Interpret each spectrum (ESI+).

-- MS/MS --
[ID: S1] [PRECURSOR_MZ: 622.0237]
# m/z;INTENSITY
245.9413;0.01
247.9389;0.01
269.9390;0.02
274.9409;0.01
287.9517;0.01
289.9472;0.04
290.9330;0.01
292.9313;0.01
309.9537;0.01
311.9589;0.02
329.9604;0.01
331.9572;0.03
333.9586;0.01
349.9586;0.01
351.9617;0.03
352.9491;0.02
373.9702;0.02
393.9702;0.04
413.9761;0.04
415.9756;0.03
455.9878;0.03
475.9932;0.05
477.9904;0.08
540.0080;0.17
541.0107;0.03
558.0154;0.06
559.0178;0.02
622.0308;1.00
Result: Reads as inorganic or metal-containing ion. This scan alone may not settle the call. It comes off at 1.8 min.

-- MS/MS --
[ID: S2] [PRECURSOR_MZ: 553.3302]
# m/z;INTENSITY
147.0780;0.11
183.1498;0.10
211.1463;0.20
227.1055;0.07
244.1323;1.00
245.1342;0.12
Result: Tentatively CC(C)CC(N)C(=O)N1CCCC1C(=O)NC(C(=O)N1CCCC1C(=O)NC(CCC(N)=O)C(=O)O)C(C)C or a related isomer (C26H44N6O7, [M+H]+). It comes off at 2.4 min.
Peak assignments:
147.0780 C5H11N2O3+
183.1498 C10H19N2O+
211.1463 C11H19N2O2+
Structure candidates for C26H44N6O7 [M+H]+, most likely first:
CC(C)CC(N)C(=O)N1CCCC1C(=O)NC(C(=O)N1CCCC1C(=O)NC(CCC(N)=O)C(=O)O)C(C)C 54%
CCC(C)C(N)C(=O)N1CCCC1C(=O)NC(C(=O)N1CCCC1C(=O)NC(CCC(N)=O)C(=O)O)C(C)C (in silico) 7%
not listed 39%

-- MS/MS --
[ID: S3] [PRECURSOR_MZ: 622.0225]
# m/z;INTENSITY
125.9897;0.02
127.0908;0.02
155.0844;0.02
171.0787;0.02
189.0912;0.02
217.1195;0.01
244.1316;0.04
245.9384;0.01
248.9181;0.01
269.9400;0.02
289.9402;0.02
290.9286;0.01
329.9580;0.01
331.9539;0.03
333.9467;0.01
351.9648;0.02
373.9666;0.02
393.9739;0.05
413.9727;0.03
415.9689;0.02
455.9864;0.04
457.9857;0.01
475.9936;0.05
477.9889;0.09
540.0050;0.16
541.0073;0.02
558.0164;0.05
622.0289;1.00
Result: Reads as inorganic or metal-containing ion. This scan alone may not settle the call. It comes off at 2.5 min.

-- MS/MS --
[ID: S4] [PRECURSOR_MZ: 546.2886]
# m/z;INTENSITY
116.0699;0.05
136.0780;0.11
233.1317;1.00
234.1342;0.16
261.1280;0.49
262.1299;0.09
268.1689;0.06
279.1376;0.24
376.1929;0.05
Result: Tentatively CC(N)C(=O)NC(C(=O)N1CCCC1C(=O)NC(Cc1ccc(O)cc1)C(=O)N1CCCC1C(=O)O)C(C)C or a related isomer (C27H39N5O7, [M+H]+). Class: Polypeptides. It comes off at 2.7 min.
Peak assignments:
136.0780 C8H10NO+
261.1280 C19H17O+
Structure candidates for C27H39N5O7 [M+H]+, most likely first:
CC(N)C(=O)NC(C(=O)N1CCCC1C(=O)NC(Cc1ccc(O)cc1)C(=O)N1CCCC1C(=O)O)C(C)C 63%
not listed 37%

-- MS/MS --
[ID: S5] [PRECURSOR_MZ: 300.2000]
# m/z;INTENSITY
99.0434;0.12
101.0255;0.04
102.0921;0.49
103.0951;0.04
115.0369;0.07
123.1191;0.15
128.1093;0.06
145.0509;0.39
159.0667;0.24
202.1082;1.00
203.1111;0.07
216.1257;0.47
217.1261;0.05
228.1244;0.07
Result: Probably not a sample metabolite as such: magnesium adduct ion, MgC12H31NO4Na+. It comes off at 2.7 min.

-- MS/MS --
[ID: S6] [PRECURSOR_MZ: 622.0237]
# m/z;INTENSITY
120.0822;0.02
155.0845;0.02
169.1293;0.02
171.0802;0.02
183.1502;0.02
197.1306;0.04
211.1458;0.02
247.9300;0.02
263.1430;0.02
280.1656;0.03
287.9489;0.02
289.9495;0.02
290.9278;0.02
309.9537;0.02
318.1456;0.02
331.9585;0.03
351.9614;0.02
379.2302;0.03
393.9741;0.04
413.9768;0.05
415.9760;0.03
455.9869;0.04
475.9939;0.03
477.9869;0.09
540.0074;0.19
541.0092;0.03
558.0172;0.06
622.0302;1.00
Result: Reads as inorganic or metal-containing ion. This scan alone may not settle the call. It comes off at 3.0 min.

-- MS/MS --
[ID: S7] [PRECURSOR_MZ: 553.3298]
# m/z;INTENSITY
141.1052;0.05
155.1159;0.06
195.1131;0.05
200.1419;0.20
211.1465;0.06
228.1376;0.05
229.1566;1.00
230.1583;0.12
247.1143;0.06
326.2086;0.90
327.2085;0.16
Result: Tentatively CCC(C)C(NC(=O)C(N)CC(N)=O)C(=O)N1CCCC1C(=O)N1CCCC1C(=O)NC(CC(C)C)C(=O)O or a related isomer (C26H44N6O7, [M+H]+). Class: Polypeptides. It comes off at 3.2 min.
Peak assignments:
195.1131 C10H15N2O2+
211.1465 C11H19N2O2+
229.1566 C11H21N2O3+
327.2085 C20H27N2O2+
Structure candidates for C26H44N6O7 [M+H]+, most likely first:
CCC(C)C(NC(=O)C(N)CC(N)=O)C(=O)N1CCCC1C(=O)N1CCCC1C(=O)NC(CC(C)C)C(=O)O 8%
CC(C)CC(NC(=O)C1CCCN1C(=O)C1CCCN1C(=O)C(NC(=O)C(N)CCC(N)=O)C(C)C)C(=O)O (in silico) 7%
CCC(C)C(NC(=O)C1CCCN1C(=O)C1CCCN1C(=O)C(NC(=O)C(N)CC(N)=O)C(C)CC)C(=O)O (in silico) 4%
not listed 81%

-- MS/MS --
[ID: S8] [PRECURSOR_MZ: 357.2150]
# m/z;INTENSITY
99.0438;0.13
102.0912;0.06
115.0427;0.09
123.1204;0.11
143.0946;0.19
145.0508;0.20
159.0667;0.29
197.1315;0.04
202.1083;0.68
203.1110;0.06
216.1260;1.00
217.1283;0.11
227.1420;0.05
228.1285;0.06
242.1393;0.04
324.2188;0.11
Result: Probably not a sample metabolite as such: magnesium adduct ion, MgC17H34N2O2Cl+. It comes off at 3.4 min.

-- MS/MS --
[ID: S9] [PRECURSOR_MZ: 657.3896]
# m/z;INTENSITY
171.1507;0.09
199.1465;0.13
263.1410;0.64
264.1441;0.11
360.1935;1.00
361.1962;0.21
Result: [M+H]+ of C34H52N6O7; probably CC(C)C(N)C(=O)NC(C(=O)NC(C(=O)N1CCCC1C(=O)N1CCCC1C(=O)NC(Cc1ccccc1)C(=O)O)C(C)C)C(C)C or a near isomer. Class: Polypeptides. It comes off at 3.6 min.
Peak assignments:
171.1507 C9H19N2O+
199.1465 C10H19N2O2+
263.1410 C14H19N2O3+
Structure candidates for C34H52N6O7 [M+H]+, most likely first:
CC(C)C(N)C(=O)NC(C(=O)NC(C(=O)N1CCCC1C(=O)N1CCCC1C(=O)NC(Cc1ccccc1)C(=O)O)C(C)C)C(C)C 72%
not listed 28%

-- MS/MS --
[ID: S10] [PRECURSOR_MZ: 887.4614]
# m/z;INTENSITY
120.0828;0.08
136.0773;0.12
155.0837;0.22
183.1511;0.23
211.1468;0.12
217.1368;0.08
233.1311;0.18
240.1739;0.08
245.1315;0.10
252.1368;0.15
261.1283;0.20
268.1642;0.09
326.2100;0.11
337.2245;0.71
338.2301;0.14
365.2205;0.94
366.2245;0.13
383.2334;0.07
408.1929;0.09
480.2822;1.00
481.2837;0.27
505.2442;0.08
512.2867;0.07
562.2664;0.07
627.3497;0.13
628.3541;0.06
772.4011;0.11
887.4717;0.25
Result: Ion C46H63N8O10+, likely [M+H]+ of C46H62N8O10; structure open. Class: Carboxylic acids and derivatives. It comes off at 3.9 min.
Peak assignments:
120.0828 C8H10N+
136.0773 C8H10NO+
155.0837 C7H11N2O2+
183.1511 C10H19N2O+
217.1368 C13H17N2O+
887.4717 C46H63N8O10+ precursor
Structure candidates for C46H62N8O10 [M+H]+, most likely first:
CCC(C)C(NC(=O)C1CCCN1C(=O)CNC(=O)C1CCCN1C(=O)C(Cc1ccccc1)NC(=O)C1CCCN1C(=O)C(N)Cc1ccc(O)cc1)C(=O)N1CCCC1C(=O)O 30%
CC(C)CC(NC(=O)C1CCCN1C(=O)CNC(=O)C1CCCN1C(=O)C(Cc1ccccc1)NC(=O)C1CCCN1C(=O)C(N)Cc1ccc(O)cc1)C(=O)N1CCCC1C(=O)O (in silico) 3%
not listed 67%

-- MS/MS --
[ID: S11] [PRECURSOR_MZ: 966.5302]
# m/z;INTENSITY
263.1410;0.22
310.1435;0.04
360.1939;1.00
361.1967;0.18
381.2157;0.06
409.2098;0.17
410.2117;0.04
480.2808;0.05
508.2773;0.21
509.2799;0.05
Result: Best ion formula, uncertain: C48H72N9O12+. This scan alone may not settle the call. It comes off at 4.1 min.
Peak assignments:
263.1410 C14H19N2O3+

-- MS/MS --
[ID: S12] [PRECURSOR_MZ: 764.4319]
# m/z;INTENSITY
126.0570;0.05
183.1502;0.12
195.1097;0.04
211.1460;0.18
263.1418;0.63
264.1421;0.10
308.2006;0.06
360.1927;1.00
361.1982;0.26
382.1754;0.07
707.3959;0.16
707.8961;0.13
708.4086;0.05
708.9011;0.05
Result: Ion C38H59N7NaO8+, likely [M+Na]+ of C38H59N7O8; structure open. Another ion of the same compound would help confirm this. It comes off at 4.4 min.
Peak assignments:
126.0570 C6H8NO2+
183.1502 C10H19N2O+
707.3959 C37H56N4NaO8+ (CH3N3 lost)

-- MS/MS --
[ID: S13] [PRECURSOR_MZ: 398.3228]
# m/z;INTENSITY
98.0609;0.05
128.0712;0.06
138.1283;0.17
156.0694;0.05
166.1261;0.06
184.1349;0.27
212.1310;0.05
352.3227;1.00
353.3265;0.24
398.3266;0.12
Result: Best ion formula, uncertain: C23H44NO4+. It comes off at 7.2 min.
Peak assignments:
98.0609 C5H8NO+
128.0712 C6H10NO2+
138.1283 C9H16N+
184.1349 C10H18NO2+
212.1310 C11H18NO3+ (C12H26O lost)
352.3227 C22H42NO2+ (CH2O2 lost)
398.3266 C23H44NO4+ precursor

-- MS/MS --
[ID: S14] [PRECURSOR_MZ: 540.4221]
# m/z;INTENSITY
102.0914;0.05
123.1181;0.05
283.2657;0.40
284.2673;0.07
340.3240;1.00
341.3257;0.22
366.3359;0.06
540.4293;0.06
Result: Best ion formula, uncertain: C31H58NO6+. This scan alone may not settle the call. It comes off at 8.1 min.
Peak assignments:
102.0914 C5H12NO+
123.1181 C9H15+
283.2657 C18H35O2+
340.3240 C21H42NO2+
366.3359 C23H44NO2+ (C8H14O4 lost)
540.4293 C31H58NO6+ precursor
Structure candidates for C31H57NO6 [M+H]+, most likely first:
CCCCCCCCCCCCCCCC(=O)OCCN1C(C)(C)CC(OC(=O)CCC(=O)O)CC1(C)C (in silico) 16%
not listed 84%

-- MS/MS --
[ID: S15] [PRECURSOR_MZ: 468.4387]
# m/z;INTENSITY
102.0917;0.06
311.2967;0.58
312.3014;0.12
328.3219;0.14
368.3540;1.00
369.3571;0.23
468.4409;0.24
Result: Tentatively CCCCCCCCCCCCCCCCCC(=O)OCCN1C(C)(C)CC(O)CC1(C)C or a related isomer (C29H57NO3, [M+H]+). Class: Fatty Acyls. It comes off at 8.8 min.
Peak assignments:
102.0917 C5H12NO+
311.2967 C20H39O2+ (C9H19NO lost)
328.3219 C20H42NO2+ (C9H16O lost)
368.3540 C23H46NO2+ (C6H12O lost)
468.4409 C29H58NO3+ precursor
Structure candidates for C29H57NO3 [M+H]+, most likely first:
CCCCCCCCCCCCCCCCCC(=O)OCCN1C(C)(C)CC(O)CC1(C)C 63%
not listed 37%

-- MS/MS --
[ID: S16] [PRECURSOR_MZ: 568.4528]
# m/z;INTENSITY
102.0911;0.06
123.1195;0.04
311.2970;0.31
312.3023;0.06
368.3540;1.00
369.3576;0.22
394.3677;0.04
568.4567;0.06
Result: Ion C33H62NO6+, likely [M+H]+ of C33H61NO6; structure open. It comes off at 8.8 min.
Peak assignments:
102.0911 C5H12NO+
311.2970 C20H39O2+
368.3540 C23H46NO2+
394.3677 C25H48NO2+ (C8H14O4 lost)
568.4567 C33H62NO6+ precursor
Structure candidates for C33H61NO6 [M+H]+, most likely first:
CCCCCCCCCCCCCCCCCC(=O)OCCN1C(C)(C)CC(OC(=O)CCC(=O)O)CC1(C)C (in silico) 21%
not listed 79%

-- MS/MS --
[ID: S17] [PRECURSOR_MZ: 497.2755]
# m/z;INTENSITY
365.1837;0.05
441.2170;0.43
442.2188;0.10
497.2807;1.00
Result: Tentatively bis(2,4-ditert-butylphenyl) hydrogen phosphate, CC(C)(C)c1ccc(OP(=O)(O)Oc2ccc(C(C)(C)C)cc2C(C)(C)C)c(C(C)(C)C)c1 (C28H43O4P, [M+Na]+). Class: Organic phosphoric acids and derivatives. Another ion of the same compound would help confirm this. It comes off at 9.0 min.
Peak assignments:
365.1837 C18H31NaO4P+ (C10H12 lost)
441.2170 C24H35NaO4P+ (C4H8 lost)
497.2807 C28H43NaO4P+ precursor

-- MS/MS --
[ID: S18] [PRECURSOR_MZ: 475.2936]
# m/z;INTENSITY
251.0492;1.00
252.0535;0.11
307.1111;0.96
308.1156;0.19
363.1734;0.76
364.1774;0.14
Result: [M+H]+ of C28H43O4P, probably bis(2,4-ditert-butylphenyl) hydrogen phosphate, CC(C)(C)c1ccc(OP(=O)(O)Oc2ccc(C(C)(C)C)cc2C(C)(C)C)c(C(C)(C)C)c1. Class: Organic phosphoric acids and derivatives. It comes off at 9.1 min.
Peak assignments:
307.1111 C16H20O4P+ (C12H24 lost)
363.1734 C20H28O4P+ (C8H16 lost)
Structure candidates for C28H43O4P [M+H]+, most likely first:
bis(2,4-ditert-butylphenyl) hydrogen phosphate, CC(C)(C)c1ccc(OP(=O)(O)Oc2ccc(C(C)(C)C)cc2C(C)(C)C)c(C(C)(C)C)c1 71%
not listed 29%

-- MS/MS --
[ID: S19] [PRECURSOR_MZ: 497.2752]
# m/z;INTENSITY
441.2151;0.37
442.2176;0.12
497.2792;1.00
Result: Tentatively bis(2,4-ditert-butylphenyl) hydrogen phosphate, CC(C)(C)c1ccc(OP(=O)(O)Oc2ccc(C(C)(C)C)cc2C(C)(C)C)c(C(C)(C)C)c1 (C28H43O4P, [M+Na]+). Class: Organic phosphoric acids and derivatives. Another ion of the same compound would help confirm this. It comes off at 9.1 min.
Peak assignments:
441.2151 C24H35NaO4P+ (C4H8 lost)
497.2792 C28H43NaO4P+ precursor

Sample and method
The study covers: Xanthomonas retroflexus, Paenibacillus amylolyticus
Mass spectrometer: microTOF LC
Sample metadata: medium: 50% tryptic soy agar; time: 24 h; extract: pooled methanol, butanol and ethyl acetate
Study: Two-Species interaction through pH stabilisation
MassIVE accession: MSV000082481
